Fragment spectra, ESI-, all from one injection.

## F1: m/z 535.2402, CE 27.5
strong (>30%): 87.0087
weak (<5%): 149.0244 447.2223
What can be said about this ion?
Best ion formula, uncertain: C24H39O13-.
Fragment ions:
  87.0087 = C3H3O3-
  447.2223 = C21H35O10- (C3H4O3 lost)

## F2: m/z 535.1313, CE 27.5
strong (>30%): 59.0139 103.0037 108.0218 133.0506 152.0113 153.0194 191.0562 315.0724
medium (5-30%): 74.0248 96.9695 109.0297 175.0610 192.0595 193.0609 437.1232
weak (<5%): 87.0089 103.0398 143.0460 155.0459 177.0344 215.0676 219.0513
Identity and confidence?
Low-mass fragments fit 109.0297 C6H5O2-, 103.0037 C3H3O4-, 74.0248 C2H4NO2-, 59.0139 C2H3O2-. No confident formula. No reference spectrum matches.

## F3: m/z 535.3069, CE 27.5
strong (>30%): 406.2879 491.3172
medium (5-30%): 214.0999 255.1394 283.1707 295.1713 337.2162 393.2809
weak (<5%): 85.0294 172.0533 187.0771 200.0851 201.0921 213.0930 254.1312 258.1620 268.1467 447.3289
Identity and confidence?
Best ion formula, uncertain: C33H43O6-.
Fragment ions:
  85.0294 = C4H5O2-
  201.0921 = C13H13O2-
  255.1394 = C17H19O2-
  283.1707 = C19H23O2-
  295.1713 = C20H23O2-
  337.2162 = C23H29O2- (C10H14O4 lost)
  393.2809 = C27H37O2- (C6H6O4 lost)
  406.2879 = C28H38O2-•
  491.3172 = C32H43O4- (CO2 lost)

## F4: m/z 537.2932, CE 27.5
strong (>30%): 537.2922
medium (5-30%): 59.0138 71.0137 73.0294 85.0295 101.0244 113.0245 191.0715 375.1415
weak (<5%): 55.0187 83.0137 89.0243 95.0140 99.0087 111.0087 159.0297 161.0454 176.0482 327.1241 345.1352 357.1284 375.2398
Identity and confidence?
C25H45O12-; most likely C25H46O12 as [M-H]-. No structure assigned.
Fragment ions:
  55.0187 = C3H3O-
  59.0138 = C2H3O2-
  71.0137 = C3H3O2-
  73.0294 = C3H5O2-
  83.0137 = C4H3O2-
  85.0295 = C4H5O2-
  89.0243 = C3H5O3-
  95.0140 = C5H3O2-
  99.0087 = C4H3O3-
  101.0244 = C4H5O3-
  111.0087 = C5H3O3-
  113.0245 = C5H5O3-
  159.0297 = C6H7O5-
  161.0454 = C6H9O5-
  176.0482 = C10H8O3-•
  191.0715 = C11H11O3-
  375.2398 = C19H35O7- (C6H10O5 lost)
  537.2922 = C25H45O12- precursor

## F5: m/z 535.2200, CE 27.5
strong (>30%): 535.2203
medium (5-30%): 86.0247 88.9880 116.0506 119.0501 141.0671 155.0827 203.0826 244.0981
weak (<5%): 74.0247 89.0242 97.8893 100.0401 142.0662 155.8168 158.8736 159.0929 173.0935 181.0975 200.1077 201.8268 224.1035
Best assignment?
Best ion formula, uncertain: C28H31N4O7-.
Fragment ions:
  74.0247 = C2H4NO2-
  86.0247 = C3H4NO2-
  88.9880 = C2HO4-
  89.0242 = C3H5O3-
  100.0401 = C4H6NO2-
  116.0506 = C8H6N-
  119.0501 = C8H7O-
  141.0671 = C6H9N2O2-
  142.0662 = C10H8N-
  155.0827 = C7H11N2O2-
  159.0929 = C10H11N2-
  173.0935 = C7H13N2O3-
  181.0975 = C9H13N2O2-
  200.1077 = C13H14NO-
  203.0826 = C11H11N2O2-
  224.1035 = C10H14N3O3-
  244.0981 = C14H14NO3-
  535.2203 = C28H31N4O7- precursor

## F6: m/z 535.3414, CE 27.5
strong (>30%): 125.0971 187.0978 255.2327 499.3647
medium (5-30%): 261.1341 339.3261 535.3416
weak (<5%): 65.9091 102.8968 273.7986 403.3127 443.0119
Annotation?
Best ion formula, uncertain: C28H52ClO7-.
Fragment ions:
  125.0971 = C8H13O-
  187.0978 = C9H15O4-
  255.2327 = C16H31O2-
  261.1341 = C12H21O6-
  339.3261 = C22H43O2- (C6H9ClO5 lost)
  403.3127 = C27H44Cl- (CH8O7 lost)
  499.3647 = C28H51O7- (HCl lost)
  535.3416 = C28H52ClO7- precursor

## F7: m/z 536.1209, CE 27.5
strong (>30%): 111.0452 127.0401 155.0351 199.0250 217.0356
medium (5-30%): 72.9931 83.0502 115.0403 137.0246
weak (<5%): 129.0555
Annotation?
Low-mass fragments fit 155.0351 C7H7O4-, 127.0401 C6H7O3-, 115.0403 C5H7O3-, 111.0452 C6H7O2-, 83.0502 C5H7O-, 72.9931 C2HO3-. Candidate ion formulas, none certain: C27H22NO11- (score 0.41, explains 93%). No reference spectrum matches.

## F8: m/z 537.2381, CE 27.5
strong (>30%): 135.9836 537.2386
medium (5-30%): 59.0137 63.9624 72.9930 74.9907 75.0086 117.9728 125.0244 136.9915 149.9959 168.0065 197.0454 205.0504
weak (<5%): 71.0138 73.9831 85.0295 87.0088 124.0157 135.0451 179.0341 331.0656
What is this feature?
Low-mass fragments fit 125.0244 C6H5O3-, 87.0088 C3H3O3-, 75.0086 C2H3O3-, 72.9930 C2HO3-, 71.0138 C3H3O2-, 59.0137 C2H3O2-. Candidate ion formulas, none certain: C25H37N4O7S- (score 0.09, explains 100%). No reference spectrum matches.

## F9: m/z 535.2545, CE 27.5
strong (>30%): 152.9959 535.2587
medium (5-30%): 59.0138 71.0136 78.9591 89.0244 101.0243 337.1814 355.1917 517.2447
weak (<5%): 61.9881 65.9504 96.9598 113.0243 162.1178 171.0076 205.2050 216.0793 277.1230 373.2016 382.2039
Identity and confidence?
Mass differences fit H2O to 517.2447, C6H12O6 to 355.1917. Low-mass fragments fit 101.0243 C4H5O3-, 89.0244 C3H5O3-, 71.0136 C3H3O2-, 59.0138 C2H3O2-. Possible markers: 89.0244 (lactate). No confident formula. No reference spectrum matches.

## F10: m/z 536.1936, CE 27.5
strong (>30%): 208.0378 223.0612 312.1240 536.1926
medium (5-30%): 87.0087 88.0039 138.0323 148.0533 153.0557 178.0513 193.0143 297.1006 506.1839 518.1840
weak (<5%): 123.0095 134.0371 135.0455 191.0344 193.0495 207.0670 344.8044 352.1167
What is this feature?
Mass differences fit H2O to 518.1840, CH2O to 506.1839. Candidate ion formulas, none certain: C29H30NO9- (score 0.84, explains 95%). Top candidate: [M-H]- of C29H31NO9. Under C29H30NO9-: fragments: 518.1840 C29H28NO8-, 506.1839 C28H28NO8-, 312.1240 C18H18NO4-, 223.0612 C11H11O5-, 207.0670 C11H11O4-, 193.0143 C9H5O5-, 191.0344 C10H7O4-, 178.0513 C9H8NO3-, 153.0557 C8H9O3-, 135.0455 C8H7O2-, 88.0039 C2H2NO3-, 87.0087 C3H3O3-. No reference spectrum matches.

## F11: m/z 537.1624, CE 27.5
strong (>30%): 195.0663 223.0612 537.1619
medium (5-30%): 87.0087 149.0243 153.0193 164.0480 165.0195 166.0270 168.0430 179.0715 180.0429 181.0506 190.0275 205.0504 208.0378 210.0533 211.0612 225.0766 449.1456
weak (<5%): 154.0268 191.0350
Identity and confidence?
C25H29O13-; most likely C25H30O13 as [M-H]-. No structure assigned.
Fragment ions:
  87.0087 = C3H3O3-
  149.0243 = C8H5O3-
  153.0193 = C7H5O4-
  154.0268 = C7H6O4-•
  164.0480 = C9H8O3-•
  165.0195 = C8H5O4-
  166.0270 = C8H6O4-•
  168.0430 = C8H8O4-•
  179.0715 = C10H11O3-
  180.0429 = C9H8O4-•
  181.0506 = C9H9O4-
  190.0275 = C10H6O4-•
  191.0350 = C10H7O4-
  195.0663 = C10H11O4-
  205.0504 = C11H9O4-
  208.0378 = C10H8O5-•
  210.0533 = C10H10O5-•
  211.0612 = C10H11O5-
  223.0612 = C11H11O5-
  225.0766 = C11H13O5-
  449.1456 = C22H25O10- (C3H4O3 lost)
  537.1619 = C25H29O13- precursor

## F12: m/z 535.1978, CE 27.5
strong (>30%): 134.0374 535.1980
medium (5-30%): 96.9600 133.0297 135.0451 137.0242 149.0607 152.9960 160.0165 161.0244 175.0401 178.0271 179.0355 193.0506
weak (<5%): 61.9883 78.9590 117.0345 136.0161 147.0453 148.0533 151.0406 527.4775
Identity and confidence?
[M-H]- of C30H32O9; a weak lead is 9-O-Feruloyllariciresinol, COc1cc(C=CC(=O)OCC2C(Cc3ccc(O)c(OC)c3)COC2c2ccc(O)c(OC)c2)ccc1O or something close to it.
Fragment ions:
  133.0297 = C8H5O2-
  134.0374 = C8H6O2-•
  135.0451 = C8H7O2-
  137.0242 = C7H5O3-
  149.0607 = C9H9O2-
  161.0244 = C9H5O3-
  175.0401 = C10H7O3-
  178.0271 = C9H6O4-•
  179.0355 = C9H7O4-
  193.0506 = C10H9O4-
  535.1980 = C30H31O9- precursor
Structure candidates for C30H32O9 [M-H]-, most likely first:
  9-O-Feruloyllariciresinol, COc1cc(C=CC(=O)OCC2C(Cc3ccc(O)c(OC)c3)COC2c2ccc(O)c(OC)c2)ccc1O, p=0.25
  COc1cc(C=CC(=O)OCC2C(CO)Cc3cc(OC)c(O)cc3C2c2ccc(O)c(OC)c2)ccc1O, p=0.05
  none of these, p=0.70

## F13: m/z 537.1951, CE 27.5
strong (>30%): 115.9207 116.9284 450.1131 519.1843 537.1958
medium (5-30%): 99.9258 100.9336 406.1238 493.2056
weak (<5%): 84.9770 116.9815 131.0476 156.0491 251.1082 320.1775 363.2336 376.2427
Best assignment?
Mass differences fit H2O to 519.1843, CO2 to 493.2056. No confident formula. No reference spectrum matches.

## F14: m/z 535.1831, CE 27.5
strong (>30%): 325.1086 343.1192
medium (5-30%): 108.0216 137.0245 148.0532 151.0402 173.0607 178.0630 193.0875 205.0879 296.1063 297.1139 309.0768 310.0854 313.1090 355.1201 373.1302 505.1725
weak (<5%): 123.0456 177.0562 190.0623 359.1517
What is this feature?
[M-H]- of C26H32O12; a weak lead is COc1cc(C2OCC(C(=O)c3ccc(OC4OC(CO)C(O)C(O)C4O)c(OC)c3)C2CO)ccc1O or something close to it.
Fragment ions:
  123.0456 = C7H7O2-
  137.0245 = C7H5O3-
  151.0402 = C8H7O3-
  173.0607 = C11H9O2-
  177.0562 = C10H9O3-
  193.0875 = C11H13O3-
  205.0879 = C12H13O3-
  297.1139 = C18H17O4-
  309.0768 = C18H13O5-
  313.1090 = C18H17O5-
  325.1086 = C19H17O5-
  343.1192 = C19H19O6- (C7H12O6 lost)
  355.1201 = C20H19O6- (C6H12O6 lost)
  373.1302 = C20H21O7- (C6H10O5 lost)
  505.1725 = C25H29O11- (CH2O lost)

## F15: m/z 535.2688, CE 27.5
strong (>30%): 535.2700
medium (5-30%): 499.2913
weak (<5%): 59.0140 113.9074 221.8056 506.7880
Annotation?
Mass differences fit HCl to 499.2913. Low-mass fragments fit 59.0140 C2H3O2-. No confident formula. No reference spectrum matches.

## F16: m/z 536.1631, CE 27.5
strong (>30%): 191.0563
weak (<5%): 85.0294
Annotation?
Candidate ion formulas, none certain: C21H30NO15- (score 0.74, explains 100%); C22H34NO10S2- (score 0.18, explains 100%). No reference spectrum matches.

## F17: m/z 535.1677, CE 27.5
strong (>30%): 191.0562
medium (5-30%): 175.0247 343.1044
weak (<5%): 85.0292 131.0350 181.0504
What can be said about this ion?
Best ion formula, uncertain: C22H31O15-.
Fragment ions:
  175.0247 = C6H7O6-
  181.0504 = C9H9O4-
  191.0562 = C7H11O6-
  343.1044 = C15H19O9- (C7H12O6 lost)

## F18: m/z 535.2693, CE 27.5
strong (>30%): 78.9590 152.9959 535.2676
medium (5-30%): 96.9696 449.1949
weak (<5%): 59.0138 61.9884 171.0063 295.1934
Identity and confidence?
C25H44O10P-; most likely C25H45O10P as [M-H]-. No structure assigned.
Fragment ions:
  78.9590 = O3P-
  96.9696 = H2O4P-
  152.9959 = C3H6O5P-
  449.1949 = C20H34O9P- (C5H10O lost)
  535.2676 = C25H44O10P- precursor

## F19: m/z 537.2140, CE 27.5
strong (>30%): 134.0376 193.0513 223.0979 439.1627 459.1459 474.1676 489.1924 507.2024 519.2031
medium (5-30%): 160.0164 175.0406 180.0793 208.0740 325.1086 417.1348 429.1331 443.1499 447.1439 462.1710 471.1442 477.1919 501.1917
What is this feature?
Mass differences fit H2O to 519.2031, CH2O to 507.2024, C2H4O2 to 477.1919. No confident formula. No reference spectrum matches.

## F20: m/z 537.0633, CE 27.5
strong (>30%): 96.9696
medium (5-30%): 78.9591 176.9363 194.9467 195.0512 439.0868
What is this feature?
Likely inorganic or metal-containing ion.

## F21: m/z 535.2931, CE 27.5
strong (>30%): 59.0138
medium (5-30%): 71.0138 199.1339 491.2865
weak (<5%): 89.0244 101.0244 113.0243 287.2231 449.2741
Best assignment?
Best ion formula, uncertain: C29H43O9-.
Fragment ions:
  59.0138 = C2H3O2-
  71.0138 = C3H3O2-
  101.0244 = C4H5O3-
  199.1339 = C11H19O3-

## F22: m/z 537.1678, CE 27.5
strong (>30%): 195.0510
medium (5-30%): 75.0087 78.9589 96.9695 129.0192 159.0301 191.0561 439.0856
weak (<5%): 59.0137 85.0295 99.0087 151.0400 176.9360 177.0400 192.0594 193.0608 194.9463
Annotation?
Low-mass fragments fit 159.0301 C6H7O5-, 75.0087 C2H3O3-. No confident formula. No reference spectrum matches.

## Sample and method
Source given for the study: Coptis chinensis
MS platform: Q Exactive
Data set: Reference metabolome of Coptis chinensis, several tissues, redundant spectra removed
